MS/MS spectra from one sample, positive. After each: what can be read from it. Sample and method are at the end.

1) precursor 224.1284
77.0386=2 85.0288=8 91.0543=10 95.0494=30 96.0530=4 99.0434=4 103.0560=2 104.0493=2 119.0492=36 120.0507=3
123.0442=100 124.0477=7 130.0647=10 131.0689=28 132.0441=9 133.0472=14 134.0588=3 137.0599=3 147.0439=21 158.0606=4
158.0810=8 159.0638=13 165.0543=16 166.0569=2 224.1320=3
Tentatively tyrosine betaine, C[N+](C)(C)C(Cc1ccc(O)cc1)C(=O)O (C12H18NO3, [M]+). RT = 0.4 min.
Peak assignments: 165.0543 = C9H9O3+; 158.0810 = C7H12NO3+; 158.0606 = C10H8NO+; 147.0439 = C9H7O2+; 130.0647 = C9H8N+; 123.0442 = C7H7O2+; 119.0492 = C8H7O+; 95.0494 = C6H7O+; 91.0543 = C7H7+; 85.0288 = C4H5O2+
Structure candidates for C12H18NO3 [M]+, most likely first: 69% tyrosine betaine, C[N+](C)(C)C(Cc1ccc(O)cc1)C(=O)O; 31% not listed

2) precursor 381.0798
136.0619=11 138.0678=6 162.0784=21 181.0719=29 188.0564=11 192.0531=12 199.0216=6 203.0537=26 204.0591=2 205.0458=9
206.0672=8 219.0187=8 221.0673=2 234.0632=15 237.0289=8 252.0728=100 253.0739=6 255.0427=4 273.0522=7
The ion is C15H18NaO10+. This ion alone may not settle the call. Some main peaks are unassigned, so the spectrum may be mixed. RT = 0.7 min

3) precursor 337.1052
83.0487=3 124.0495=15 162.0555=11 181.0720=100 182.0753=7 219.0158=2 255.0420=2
Ion formula probably C18H18NaO5+. This ion alone may not settle the call. Some main peaks are unassigned, so the spectrum may be mixed. RT = 1.0 min

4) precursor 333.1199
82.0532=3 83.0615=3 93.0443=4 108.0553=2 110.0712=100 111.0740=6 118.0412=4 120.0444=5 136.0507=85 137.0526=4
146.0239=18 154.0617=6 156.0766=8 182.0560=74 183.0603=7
Tentative formulas, best first: C15H17N4O5+ (77% of fragment height). Top candidate: [M+H]+ of C15H16N4O5. Assuming C15H17N4O5+: fragments: 182.0560 C7H8N3O3+, 156.0766 C6H10N3O2+, 154.0617 C6H8N3O2+, 136.0507 C6H6N3O+, 120.0444 C7H6NO+, 110.0712 C5H8N3+. RT = 3.0 min

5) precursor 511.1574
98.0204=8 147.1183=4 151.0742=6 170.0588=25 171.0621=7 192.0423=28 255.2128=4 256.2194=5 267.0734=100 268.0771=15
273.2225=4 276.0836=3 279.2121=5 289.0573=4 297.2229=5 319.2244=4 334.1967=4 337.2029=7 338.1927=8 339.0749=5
Ion formula probably C26H24N4NaO6+. RT = 3.8 min.
Peak assignments: 339.0749 = C19H12N2NaO3+; 289.0573 = C12H9N4O5+; 192.0423 = C11H7NNaO+; 170.0588 = C9H6N4+•; 98.0204 = C2H5NNaO2+

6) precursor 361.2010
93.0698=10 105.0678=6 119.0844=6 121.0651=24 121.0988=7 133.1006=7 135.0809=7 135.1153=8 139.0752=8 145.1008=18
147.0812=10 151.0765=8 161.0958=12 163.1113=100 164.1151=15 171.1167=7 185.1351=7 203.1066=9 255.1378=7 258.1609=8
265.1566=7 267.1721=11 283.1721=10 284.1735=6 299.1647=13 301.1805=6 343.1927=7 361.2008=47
[M+H]+ of C21H28O5; a weak lead is Cortisone, CC12CCC(=O)C=C1CCC1C2C(=O)CC2(C)C1CCC2(O)C(=O)CO or something close to it. Likely class: Steroids and steroid derivatives. RT = 4.2 min.
Peak assignments: 361.2008 = C21H29O5+ (precursor); 301.1805 = C19H25O3+; 299.1647 = C19H23O3+; 255.1378 = C17H19O2+; 203.1066 = C13H15O2+; 171.1167 = C13H15+; 163.1113 = C11H15O+; 161.0958 = C11H13O+; 147.0812 = C10H11O+; 145.1008 = C11H13+; 139.0752 = C8H11O2+; 135.0809 = C9H11O+; 133.1006 = C10H13+; 121.0651 = C8H9O+; 93.0698 = C7H9+
Structure candidates for C21H28O5 [M+H]+, most likely first: 39% Cortisone, CC12CCC(=O)C=C1CCC1C2C(=O)CC2(C)C1CCC2(O)C(=O)CO; 9% CC12CCC(=O)C=C1CCC1C2C(O)CC2(C)C1CC1OC12C(=O)CO; 7% COC1(C(=O)CO)CCC2C3CCC4=CC(=O)CCC4(C)C3C(=O)CC21; 45% not listed

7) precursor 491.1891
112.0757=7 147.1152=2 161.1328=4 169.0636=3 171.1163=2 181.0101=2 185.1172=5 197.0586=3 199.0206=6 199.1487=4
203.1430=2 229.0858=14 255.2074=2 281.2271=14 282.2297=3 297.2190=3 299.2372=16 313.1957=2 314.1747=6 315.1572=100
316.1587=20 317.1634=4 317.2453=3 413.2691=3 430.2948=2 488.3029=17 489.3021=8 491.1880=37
Ion C23H32NaO10+, likely [M+Na]+ of C23H32O10; structure open. RT = 4.4 min.
Peak assignments: 491.1880 = C23H32NaO10+ (precursor); 315.1572 = C17H24NaO4+; 229.0858 = C14H13O3+; 199.0206 = C6H8NaO6+; 185.1172 = C10H17O3+

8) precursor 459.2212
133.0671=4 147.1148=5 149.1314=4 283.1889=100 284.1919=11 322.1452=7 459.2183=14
Ion C20H36NaO10+, likely [M+Na]+ of C20H36O10; structure open. Likely class: Fatty Acyls. RT = 4.5 min.
Peak assignments: 459.2183 = C20H36NaO10+ (precursor); 283.1889 = C14H28NaO4+

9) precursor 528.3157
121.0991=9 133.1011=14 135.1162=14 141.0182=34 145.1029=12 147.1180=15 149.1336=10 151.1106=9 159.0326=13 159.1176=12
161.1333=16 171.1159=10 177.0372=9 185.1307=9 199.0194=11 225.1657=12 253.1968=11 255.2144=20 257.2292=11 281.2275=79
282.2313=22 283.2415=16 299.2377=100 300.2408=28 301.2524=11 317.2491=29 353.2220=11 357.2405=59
Ion formula probably C27H46NO9+. This scan alone may not settle the call. RT = 4.6 min

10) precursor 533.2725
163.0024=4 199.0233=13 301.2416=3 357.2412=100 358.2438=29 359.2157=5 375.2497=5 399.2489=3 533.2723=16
Ion C27H42NaO9+, likely [M+Na]+ of C27H42O9; structure open. RT = 5.0 min

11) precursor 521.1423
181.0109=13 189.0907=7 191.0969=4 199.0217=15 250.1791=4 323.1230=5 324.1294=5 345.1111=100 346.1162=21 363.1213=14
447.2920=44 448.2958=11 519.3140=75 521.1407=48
The ion is C26H26NaO10+. This ion alone may not settle the call. RT = 5.0 min

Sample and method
Sample origin: Homo sapiens
MS platform: maXis
Study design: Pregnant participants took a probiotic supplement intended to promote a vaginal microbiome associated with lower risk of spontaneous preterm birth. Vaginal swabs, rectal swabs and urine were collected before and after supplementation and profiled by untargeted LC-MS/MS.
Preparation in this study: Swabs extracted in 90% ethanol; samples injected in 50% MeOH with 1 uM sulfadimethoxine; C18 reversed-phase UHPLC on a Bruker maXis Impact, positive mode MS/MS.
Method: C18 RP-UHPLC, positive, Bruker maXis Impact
Material: urine
Clinical group: pregnant
Treatment: after probiotic supplement
Study: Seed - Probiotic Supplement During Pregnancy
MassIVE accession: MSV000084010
